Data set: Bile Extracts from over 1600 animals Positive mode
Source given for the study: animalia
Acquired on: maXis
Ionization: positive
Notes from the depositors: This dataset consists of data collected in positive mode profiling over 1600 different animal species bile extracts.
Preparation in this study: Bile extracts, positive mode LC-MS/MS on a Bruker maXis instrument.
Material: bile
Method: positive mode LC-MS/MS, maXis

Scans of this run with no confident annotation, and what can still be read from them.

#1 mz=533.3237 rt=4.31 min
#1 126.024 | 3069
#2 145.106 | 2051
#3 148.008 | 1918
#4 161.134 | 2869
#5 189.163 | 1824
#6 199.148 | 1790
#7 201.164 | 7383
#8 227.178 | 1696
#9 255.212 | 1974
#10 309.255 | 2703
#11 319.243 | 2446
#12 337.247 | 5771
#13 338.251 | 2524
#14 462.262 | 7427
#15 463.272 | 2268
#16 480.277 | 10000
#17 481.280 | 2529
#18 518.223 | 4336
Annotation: [M+NH4]+ of C26H45NO7S; best candidate, uncertain: CC(CC(O)C(=O)NCCS(=O)(=O)O)C1CCC2C3C(O)CC4CC(O)CCC4(C)C3CCC12C. Class: Steroids and steroid derivatives.
Annotated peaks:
- 480.277 C26H42NO5S+ (loss of 2 H2O + NH3)
- 463.272 C23H43O7S+ (loss of C3H6N2)
- 309.255 C18H33N2O2+
- 255.212 C19H27+
- 227.178 C12H23N2O2+
- 201.164 C15H21+
- 199.148 C15H19+
- 189.163 C14H21+
- 161.134 C12H17+
- 148.008 C4H6NO3S+
- 145.106 C8H17S+
Candidates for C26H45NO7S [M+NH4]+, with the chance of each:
- CC(CC(O)C(=O)NCCS(=O)(=O)O)C1CCC2C3C(O)CC4CC(O)CCC4(C)C3CCC12C: 55%
- taurohyocholic acid, CC(CCC(=O)NCCS(=O)(=O)O)C1CCC2C3C(O)C(O)C4CC(O)CCC4(C)C3CCC12C: 6%
- CC(CCC(=O)NCCS(=O)(=O)O)C1CCC2C3C(O)CC4(O)CC(O)CCC4(C)C3CCC12C: 4%
- other: 35%

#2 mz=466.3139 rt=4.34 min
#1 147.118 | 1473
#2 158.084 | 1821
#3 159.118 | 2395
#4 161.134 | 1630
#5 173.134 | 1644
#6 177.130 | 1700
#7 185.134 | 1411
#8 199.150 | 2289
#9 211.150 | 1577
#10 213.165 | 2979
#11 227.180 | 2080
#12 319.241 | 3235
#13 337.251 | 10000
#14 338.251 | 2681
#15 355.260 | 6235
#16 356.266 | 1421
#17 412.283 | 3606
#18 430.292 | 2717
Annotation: The ion is C26H44NO6+. Class: Steroids and steroid derivatives.
Annotated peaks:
- 319.241 C24H31+ (loss of C2H13NO6)
- 227.180 C17H23+
- 213.165 C16H21+
- 211.150 C16H19+
- 199.150 C15H19+
- 185.134 C14H17+
- 177.130 C12H17O+
- 173.134 C13H17+
- 161.134 C12H17+
- 159.118 C12H15+
- 147.118 C11H15+

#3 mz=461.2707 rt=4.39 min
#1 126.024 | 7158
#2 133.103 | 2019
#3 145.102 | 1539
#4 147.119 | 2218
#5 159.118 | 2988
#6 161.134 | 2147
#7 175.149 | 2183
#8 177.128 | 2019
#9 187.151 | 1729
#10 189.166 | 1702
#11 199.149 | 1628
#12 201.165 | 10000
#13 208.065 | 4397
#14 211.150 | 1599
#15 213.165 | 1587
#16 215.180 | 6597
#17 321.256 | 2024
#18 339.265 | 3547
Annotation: Ion formula probably C27H41O4S+. This ion alone may not settle the call.
Annotated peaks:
- 215.180 C16H23+
- 213.165 C16H21+
- 211.150 C16H19+
- 201.165 C15H21+
- 199.149 C15H19+
- 189.166 C14H21+
- 187.151 C14H19+
- 177.128 C12H17O+
- 175.149 C13H19+
- 161.134 C12H17+
- 159.118 C12H15+
- 145.102 C11H13+

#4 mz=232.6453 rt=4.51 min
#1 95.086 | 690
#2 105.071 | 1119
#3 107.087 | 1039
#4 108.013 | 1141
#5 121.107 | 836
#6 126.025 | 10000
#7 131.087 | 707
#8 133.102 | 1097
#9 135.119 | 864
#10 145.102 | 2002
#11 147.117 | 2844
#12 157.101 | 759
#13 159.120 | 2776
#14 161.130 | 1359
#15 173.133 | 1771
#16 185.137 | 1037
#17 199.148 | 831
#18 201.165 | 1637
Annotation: Formula: undetermined. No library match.

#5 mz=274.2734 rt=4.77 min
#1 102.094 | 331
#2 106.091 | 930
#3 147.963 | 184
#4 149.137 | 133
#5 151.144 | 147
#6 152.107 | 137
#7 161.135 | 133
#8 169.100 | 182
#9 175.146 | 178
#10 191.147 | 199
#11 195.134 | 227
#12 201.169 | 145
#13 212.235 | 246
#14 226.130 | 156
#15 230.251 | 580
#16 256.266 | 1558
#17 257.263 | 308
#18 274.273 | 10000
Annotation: The ion is C16H36NO2+.

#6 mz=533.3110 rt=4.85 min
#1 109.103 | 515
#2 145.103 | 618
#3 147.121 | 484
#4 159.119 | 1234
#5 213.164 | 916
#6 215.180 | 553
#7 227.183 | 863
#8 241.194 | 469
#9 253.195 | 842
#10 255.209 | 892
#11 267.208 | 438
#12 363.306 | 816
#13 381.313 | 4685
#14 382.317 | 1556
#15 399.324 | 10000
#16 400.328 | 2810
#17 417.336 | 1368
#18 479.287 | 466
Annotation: The ion is C27H49O8S+. Much of the strong signal is not assigned to this ion.

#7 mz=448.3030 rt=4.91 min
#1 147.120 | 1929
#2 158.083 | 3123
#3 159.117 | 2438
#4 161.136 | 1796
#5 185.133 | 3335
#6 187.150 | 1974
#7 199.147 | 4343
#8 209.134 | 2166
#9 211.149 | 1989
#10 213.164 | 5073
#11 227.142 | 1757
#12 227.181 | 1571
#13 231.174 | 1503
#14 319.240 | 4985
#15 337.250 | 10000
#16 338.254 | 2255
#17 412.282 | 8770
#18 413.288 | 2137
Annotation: [M+H-H2O]+ of C26H43NO6; best candidate, uncertain: glycocholic acid, CC(CCC(=O)NCC(=O)O)C1CCC2C3C(O)CC4CC(O)CCC4(C)C3CC(O)C12C. Class: Steroids and steroid derivatives.
Annotated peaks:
- 231.174 C16H23O+
- 227.181 C17H23+
- 227.142 C16H19O+
- 213.164 C16H21+
- 211.149 C16H19+
- 209.134 C16H17+
- 199.147 C15H19+
- 187.150 C14H19+
- 185.133 C14H17+
- 159.117 C12H15+
- 158.083 C7H12NO3+
Candidates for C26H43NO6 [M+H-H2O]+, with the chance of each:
- glycocholic acid, CC(CCC(=O)NCC(=O)O)C1CCC2C3C(O)CC4CC(O)CCC4(C)C3CC(O)C12C: 68%
- CC(CCC(=O)NCC(=O)O)C1CCC2C3(O)CCC4CC(O)CCC4(C)C3CC(O)C12C: 3%
- other: 29%

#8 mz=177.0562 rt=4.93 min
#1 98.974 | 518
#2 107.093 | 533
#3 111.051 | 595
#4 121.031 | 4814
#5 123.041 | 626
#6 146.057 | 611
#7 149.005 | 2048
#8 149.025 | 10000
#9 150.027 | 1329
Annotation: Ion formula probably C7H13O3S+. May be an in-source fragment.

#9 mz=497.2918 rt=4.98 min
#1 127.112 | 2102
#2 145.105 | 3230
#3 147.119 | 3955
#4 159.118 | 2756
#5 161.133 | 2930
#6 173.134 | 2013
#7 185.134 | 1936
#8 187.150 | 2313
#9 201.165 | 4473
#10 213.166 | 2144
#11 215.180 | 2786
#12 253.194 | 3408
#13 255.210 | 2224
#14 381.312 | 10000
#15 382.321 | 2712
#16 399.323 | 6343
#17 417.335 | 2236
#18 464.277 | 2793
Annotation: The ion is C27H45O6S+. Class: Steroids and steroid derivatives.
Annotated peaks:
- 417.335 C27H45O3+ (loss of SO3)
- 253.194 C19H25+
- 215.180 C16H23+
- 213.166 C16H21+
- 201.165 C15H21+
- 187.150 C14H19+
- 185.134 C14H17+
- 173.134 C13H17+
- 161.133 C12H17+
- 159.118 C12H15+
- 145.105 C8H17S+
- 127.112 C8H15O+

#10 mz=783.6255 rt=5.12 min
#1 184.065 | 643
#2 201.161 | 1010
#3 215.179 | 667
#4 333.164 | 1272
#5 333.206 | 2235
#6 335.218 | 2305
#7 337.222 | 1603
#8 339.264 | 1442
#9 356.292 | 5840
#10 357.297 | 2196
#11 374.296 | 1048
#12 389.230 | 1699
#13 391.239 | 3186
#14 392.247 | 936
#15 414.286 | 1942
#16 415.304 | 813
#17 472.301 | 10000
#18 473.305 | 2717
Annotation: Ion formula probably C48H83N2O6+. This scan alone may not settle the call.
Annotated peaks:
- 414.286 C22H40NO6+
- 391.239 C25H31N2O2+
- 389.230 C30H29+
- 339.264 C19H35N2O3+
- 335.218 C15H31N2O6+
- 215.179 C16H23+
- 201.161 C10H21N2O2+
Candidates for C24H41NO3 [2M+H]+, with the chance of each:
- CC(CCC(N)=O)C1CCC2C3C(O)CC4CC(O)CCC4(C)C3CCC12C: 17%
- CC(CCC(N)=O)C1CCC2C3CC(O)C4CC(O)CCC4(C)C3CCC12C (in silico): 13%
- other: 70%

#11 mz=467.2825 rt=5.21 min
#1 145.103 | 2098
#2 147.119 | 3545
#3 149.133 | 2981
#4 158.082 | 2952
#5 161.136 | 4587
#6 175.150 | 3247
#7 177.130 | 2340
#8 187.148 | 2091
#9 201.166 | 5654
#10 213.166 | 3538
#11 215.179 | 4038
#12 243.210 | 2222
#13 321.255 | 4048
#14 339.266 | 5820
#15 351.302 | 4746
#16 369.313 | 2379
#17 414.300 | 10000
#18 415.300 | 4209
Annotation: Ion formula probably C26H43O5S+. This scan alone may not settle the call.
Annotated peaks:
- 243.210 C18H27+
- 215.179 C16H23+
- 213.166 C16H21+
- 201.166 C15H21+
- 187.148 C14H19+
- 177.130 C9H21OS+
- 175.150 C13H19+
- 161.136 C9H21S+
- 149.133 C11H17+
- 147.119 C11H15+
- 145.103 C11H13+

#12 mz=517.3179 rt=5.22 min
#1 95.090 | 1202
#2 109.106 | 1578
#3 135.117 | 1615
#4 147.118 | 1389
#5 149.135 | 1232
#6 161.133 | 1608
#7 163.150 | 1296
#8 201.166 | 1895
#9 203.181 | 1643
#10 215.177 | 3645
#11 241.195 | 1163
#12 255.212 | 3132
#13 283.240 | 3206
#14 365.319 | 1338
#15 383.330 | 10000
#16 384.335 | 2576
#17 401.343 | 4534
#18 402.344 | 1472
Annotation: The ion is C27H49O7S+. This scan alone may not settle the call.

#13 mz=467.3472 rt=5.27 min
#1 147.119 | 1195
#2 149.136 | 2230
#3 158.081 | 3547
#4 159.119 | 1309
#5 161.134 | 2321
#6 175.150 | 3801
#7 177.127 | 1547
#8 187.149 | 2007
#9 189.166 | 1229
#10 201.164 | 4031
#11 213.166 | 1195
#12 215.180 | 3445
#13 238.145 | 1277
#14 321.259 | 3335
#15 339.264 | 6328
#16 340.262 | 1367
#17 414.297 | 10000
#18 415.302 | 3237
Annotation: The ion is C26H47N2O5+. This ion alone may not settle the call.
Annotated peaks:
- 339.264 C19H35N2O3+ (loss of C7H12O2)
- 321.259 C24H33+ (loss of C2H14N2O5)
- 238.145 C13H20NO3+
- 215.180 C16H23+
- 213.166 C16H21+
- 201.164 C15H21+
- 189.166 C14H21+
- 187.149 C14H19+
- 177.127 C12H17O+
- 175.150 C13H19+
- 161.134 C12H17+
- 158.081 C7H12NO3+
- 147.119 C11H15+

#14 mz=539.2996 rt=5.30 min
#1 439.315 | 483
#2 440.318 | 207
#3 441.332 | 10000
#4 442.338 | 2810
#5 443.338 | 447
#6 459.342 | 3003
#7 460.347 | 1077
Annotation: Ion formula probably C27H48NaO7S+. This scan alone may not settle the call.

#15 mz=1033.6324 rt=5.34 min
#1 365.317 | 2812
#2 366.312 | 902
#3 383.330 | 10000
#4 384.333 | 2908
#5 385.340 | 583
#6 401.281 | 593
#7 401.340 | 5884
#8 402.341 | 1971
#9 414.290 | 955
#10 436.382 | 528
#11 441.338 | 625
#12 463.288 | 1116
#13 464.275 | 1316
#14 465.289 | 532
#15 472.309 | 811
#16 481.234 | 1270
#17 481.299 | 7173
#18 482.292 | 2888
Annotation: Ion formula probably C54H97O14S2+.
Annotated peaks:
- 441.338 C29H45O3+
- 401.340 C27H45O2+
- 383.330 C27H43O+
